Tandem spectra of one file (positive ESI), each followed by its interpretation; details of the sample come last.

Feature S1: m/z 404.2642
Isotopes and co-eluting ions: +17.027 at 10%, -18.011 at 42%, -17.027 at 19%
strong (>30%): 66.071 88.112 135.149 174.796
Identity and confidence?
Best ion formula, uncertain: C20H38NO7+. A better scan would help confirm this. Much of the strong signal is not assigned to this ion. RT = 146 s Collision energy 30.

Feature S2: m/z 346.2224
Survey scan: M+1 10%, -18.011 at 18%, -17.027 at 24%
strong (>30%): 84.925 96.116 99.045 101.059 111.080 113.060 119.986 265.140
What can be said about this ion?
Best ion formula, uncertain: C17H32NO6+. A better scan would help confirm this. RT = 146 s Collision energy 30.
Assigned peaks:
99.045: C5H7O2+
101.059: C5H9O2+
111.080: C7H11O+
113.060: C6H9O2+

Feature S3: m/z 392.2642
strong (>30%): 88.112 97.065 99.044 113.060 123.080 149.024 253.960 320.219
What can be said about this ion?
Best ion formula, uncertain: C19H38NO7+. The spectrum may be mixed. RT = 144 s Collision energy 30.
Assigned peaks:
88.112: C5H14N+
97.065: C6H9O+
99.044: C5H7O2+
113.060: C6H9O2+
123.080: C8H11O+
149.024: C8H5O3+

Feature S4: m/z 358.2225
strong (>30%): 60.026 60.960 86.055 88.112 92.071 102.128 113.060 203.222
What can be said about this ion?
Best ion formula, uncertain: C18H32NO6+. This ion alone may not settle the call. The spectrum may be mixed. RT = 145 s Collision energy 30.
Assigned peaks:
88.112: C5H14N+
92.071: C3H10NO2+
102.128: C6H16N+
113.060: C6H9O2+

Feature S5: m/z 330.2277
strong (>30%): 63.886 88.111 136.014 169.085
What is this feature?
Best ion formula, uncertain: C17H32NO5+. The spectrum may be mixed. RT = 143 s Collision energy 30.
Assigned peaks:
88.111: C5H14N+
169.085: C9H13O3+

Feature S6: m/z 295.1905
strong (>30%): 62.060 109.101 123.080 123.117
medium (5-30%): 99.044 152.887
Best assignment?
Best ion formula, uncertain: C17H27O4+. The spectrum may be mixed. RT = 145 s Collision energy 30.
Assigned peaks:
99.044: C5H7O2+
109.101: C8H13+
123.080: C8H11O+
123.117: C9H15+

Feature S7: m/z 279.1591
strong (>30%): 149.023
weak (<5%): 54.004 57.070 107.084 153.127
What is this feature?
C16H23O4+; most likely C16H22O4 as [M+H]+. No structure assigned. Class: Benzene and substituted derivatives. The spectrum may be mixed. RT = 144 s Collision energy 30.
Assigned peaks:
57.070: C4H9+
149.023: C8H5O3+
Ranked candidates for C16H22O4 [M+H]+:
0.30 Dibutyl phthalate, CCCCOC(=O)c1ccccc1C(=O)OCCCC
0.15 Diisobutyl phthalate, CC(C)COC(=O)c1ccccc1C(=O)OCC(C)C
0.04 Octyl hydrogen phthalate, CCCCCCCCOC(=O)c1ccccc1C(=O)O
0.51 something else

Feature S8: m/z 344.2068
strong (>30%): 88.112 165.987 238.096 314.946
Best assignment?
Best ion formula, uncertain: C17H30NO6+. This ion alone may not settle the call. Much of the strong signal is not assigned to this ion. The spectrum may be mixed. RT = 145 s Collision energy 30.

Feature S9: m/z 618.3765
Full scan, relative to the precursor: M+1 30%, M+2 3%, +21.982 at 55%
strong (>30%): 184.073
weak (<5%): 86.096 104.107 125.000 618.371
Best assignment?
Best ion formula, uncertain: C31H57NO9P+. RT = 146 s Collision energy 30.
Assigned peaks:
184.073: C5H15NO4P+
618.371: precursor

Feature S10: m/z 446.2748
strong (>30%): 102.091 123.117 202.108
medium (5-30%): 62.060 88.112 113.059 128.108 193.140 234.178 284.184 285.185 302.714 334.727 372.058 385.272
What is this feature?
Small ions: 123.117 C9H15+, 113.059 C6H9O2+, 102.091 C5H12NO+, 88.112 C5H14N+, 62.060 C2H8NO+. The spectrum may be mixed. RT = 145 s Collision energy 30.

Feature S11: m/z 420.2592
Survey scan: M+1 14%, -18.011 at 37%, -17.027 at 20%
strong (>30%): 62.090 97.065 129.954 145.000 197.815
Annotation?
Best ion formula, uncertain: C20H38NO8+. A better scan would help confirm this. Much of the strong signal is not assigned to this ion. RT = 146 s Collision energy 30.

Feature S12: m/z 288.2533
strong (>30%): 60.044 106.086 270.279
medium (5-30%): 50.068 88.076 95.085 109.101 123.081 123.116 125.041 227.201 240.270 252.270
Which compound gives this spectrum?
Composition C16H34NO3+; not identified further. Class: Fatty Acyls. The spectrum may be mixed. RT = 144 s Collision energy 30.
Assigned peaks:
60.044: C2H6NO+
88.076: C4H10NO+
95.085: C7H11+
106.086: C4H12NO2+
109.101: C8H13+
123.081: C8H11O+
123.116: C9H15+
227.201: C14H27O2+ (loss of C2H7NO)

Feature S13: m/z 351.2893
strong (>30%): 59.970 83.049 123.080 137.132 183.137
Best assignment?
Best ion formula, uncertain: C22H39O3+. A better scan would help confirm this. The spectrum may be mixed. RT = 144 s Collision energy 30.
Assigned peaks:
83.049: C5H7O+
123.080: C8H11O+
137.132: C10H17+
183.137: C11H19O2+

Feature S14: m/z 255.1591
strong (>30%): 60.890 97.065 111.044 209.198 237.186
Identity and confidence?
Best ion formula, uncertain: C14H23O4+. A better scan would help confirm this. Much of the strong signal is not assigned to this ion. The spectrum may be mixed. RT = 145 s Collision energy 30.

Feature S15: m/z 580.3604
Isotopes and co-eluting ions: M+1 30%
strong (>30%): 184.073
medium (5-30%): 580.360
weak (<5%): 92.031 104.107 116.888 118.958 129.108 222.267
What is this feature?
C28H55NO9P+; most likely C28H54NO9P as [M+H]+. No structure assigned. Class: Glycerophospholipids. A better scan would help confirm this. RT = 145 s Collision energy 30.
Assigned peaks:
184.073: C5H15NO4P+
580.360: precursor

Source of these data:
Sample origin: Caenorhabditis elegans
Mass spectrometer: Thermo Orbitrap ID-X Tribrid
Study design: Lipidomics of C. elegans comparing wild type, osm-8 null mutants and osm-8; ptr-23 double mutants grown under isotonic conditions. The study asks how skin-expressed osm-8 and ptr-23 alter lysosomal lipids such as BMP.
Method: positive mode lipidomics, C18
Genotype: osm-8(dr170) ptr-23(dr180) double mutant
Material: whole worms (day 1 adults)
Time: day 1 adult
Medium: NGM plates with OP50, 51 mM NaCl
Dataset: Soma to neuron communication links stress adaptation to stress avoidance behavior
